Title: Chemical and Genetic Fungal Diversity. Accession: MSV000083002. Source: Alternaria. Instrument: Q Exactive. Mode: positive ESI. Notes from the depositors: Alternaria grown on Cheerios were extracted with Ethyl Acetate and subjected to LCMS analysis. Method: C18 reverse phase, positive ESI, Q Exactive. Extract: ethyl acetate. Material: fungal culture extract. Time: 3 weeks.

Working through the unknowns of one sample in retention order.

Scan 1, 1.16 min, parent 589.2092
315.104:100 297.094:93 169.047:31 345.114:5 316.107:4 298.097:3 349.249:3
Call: Ion formula probably C24H38NaO15+. This ion alone may not settle the call.

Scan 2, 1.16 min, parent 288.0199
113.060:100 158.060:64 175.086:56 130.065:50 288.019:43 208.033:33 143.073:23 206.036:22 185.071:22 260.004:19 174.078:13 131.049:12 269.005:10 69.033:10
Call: Ranked ion formulas (unconfirmed): C10H11ClN3O3S+ (62% of fragment height). Top candidate: [M+H]+ of C10H10ClN3O3S. If C10H11ClN3O3S+: peaks explained: 158.060 C10H8NO+, 113.060 C6H9O2+.

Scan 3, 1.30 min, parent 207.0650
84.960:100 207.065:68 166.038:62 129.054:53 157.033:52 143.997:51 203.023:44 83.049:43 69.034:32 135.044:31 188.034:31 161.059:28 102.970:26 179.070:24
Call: Neutral losses: CO to 179.070, CH2O2 to 161.059. Low-mass fragments fit 129.054 C6H9O3+, 83.049 C5H7O+, 69.034 C4H5O+.

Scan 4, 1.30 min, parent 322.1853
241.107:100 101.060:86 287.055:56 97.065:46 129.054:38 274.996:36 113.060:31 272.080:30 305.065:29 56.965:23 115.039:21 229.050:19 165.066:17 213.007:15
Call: Ion formula probably C14H28NO7+. This ion alone may not settle the call. Some main peaks are unassigned, so the spectrum may be mixed.

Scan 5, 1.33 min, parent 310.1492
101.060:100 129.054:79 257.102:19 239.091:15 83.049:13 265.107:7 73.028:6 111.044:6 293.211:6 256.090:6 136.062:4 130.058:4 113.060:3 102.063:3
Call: Assigned ions: 257.102 C12H17O6+, 239.091 C12H15O5+, 129.054 C6H9O3+, 101.060 C5H9O2+, 83.049 C5H7O+, 73.028 C3H5O2+. C12H24NO8+; most likely C12H20O8 as [M+NH4]+. No structure assigned.

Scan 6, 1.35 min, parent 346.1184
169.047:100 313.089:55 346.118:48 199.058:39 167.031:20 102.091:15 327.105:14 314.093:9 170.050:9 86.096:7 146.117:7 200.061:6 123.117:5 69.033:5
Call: Low-mass fragments fit 146.117 C7H16NO2+, 123.117 C9H15+, 102.091 C5H12NO+, 86.096 C5H12N+, 69.033 C4H5O+.

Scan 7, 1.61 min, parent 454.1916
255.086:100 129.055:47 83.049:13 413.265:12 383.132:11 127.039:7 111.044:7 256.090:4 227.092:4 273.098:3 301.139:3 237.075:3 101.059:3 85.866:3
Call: Fragments: 129.055 C6H9O3+, 127.039 C6H7O3+, 83.049 C5H7O+. C18H32NO12+; most likely C18H28O12 as [M+NH4]+. No structure assigned. Some main peaks are unassigned, so the spectrum may be mixed.

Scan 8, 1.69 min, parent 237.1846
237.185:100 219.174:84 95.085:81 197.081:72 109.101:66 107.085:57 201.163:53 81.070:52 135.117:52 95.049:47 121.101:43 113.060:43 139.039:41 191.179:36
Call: Peaks explained: 219.174 C15H23O+, 109.101 C8H13+, 95.085 C7H11+. C15H25O2+; most likely C15H24O2 as [M+H]+. No structure assigned.

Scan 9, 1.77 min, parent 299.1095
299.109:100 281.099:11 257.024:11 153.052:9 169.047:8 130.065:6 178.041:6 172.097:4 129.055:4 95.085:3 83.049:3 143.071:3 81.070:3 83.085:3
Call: Fragments: 281.099 C12H18NaO6+, 169.047 C6H10NaO4+, 153.052 C6H10NaO3+, 129.055 C6H9O3+, 95.085 C7H11+, 83.049 C5H7O+. Ion formula probably C12H20NaO7+.

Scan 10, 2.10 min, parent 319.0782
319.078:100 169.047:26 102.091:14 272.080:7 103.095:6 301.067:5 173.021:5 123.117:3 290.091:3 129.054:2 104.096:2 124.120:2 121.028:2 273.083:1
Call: Ion formula probably C14H16NaO7+. This ion alone may not settle the call.

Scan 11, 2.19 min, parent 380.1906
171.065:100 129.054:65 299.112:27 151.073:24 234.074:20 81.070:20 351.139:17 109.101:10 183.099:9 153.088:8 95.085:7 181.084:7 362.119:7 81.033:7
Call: Assigned ions: 171.065 C8H11O4+, 129.054 C6H9O3+. Ion formula probably C16H30NO9+.

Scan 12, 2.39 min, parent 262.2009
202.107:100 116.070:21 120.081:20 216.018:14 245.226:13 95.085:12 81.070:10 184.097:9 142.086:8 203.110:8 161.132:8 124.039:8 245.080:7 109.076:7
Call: Main product ions: 120.081 C8H10N+, 116.070 C5H10NO2+. Ion formula probably C13H28NO4+.

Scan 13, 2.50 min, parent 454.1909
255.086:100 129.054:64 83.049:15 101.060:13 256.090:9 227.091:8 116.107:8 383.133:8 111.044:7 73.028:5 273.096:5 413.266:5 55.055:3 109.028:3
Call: Assigned ions: 129.054 C6H9O3+, 101.060 C5H9O2+, 83.049 C5H7O+. C18H32NO12+; most likely C18H28O12 as [M+NH4]+. No structure assigned. Some main peaks are unassigned, so the spectrum may be mixed.

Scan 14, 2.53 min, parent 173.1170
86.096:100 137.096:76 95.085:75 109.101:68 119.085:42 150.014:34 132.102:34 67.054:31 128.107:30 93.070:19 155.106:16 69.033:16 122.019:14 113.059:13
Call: Neutral losses: H2O to 155.106, 2 H2O to 137.096, 3 H2O to 119.085, CH2O2 + H2O to 109.101. Low-mass fragments fit 155.106 C9H15O2+, 132.102 C6H14NO2+, 128.107 C7H14NO+, 113.059 C6H9O2+, 109.101 C8H13+, 95.085 C7H11+, 69.033 C4H5O+, 67.054 C5H7+.

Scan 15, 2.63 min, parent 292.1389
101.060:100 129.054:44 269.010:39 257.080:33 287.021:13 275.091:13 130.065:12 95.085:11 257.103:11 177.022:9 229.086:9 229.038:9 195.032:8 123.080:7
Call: Peaks explained: 129.054 C6H9O3+, 123.080 C8H11O+, 101.060 C5H9O2+, 95.085 C7H11+. C12H22NO7+; most likely C12H18O7 as [M+NH4]+. No structure assigned.
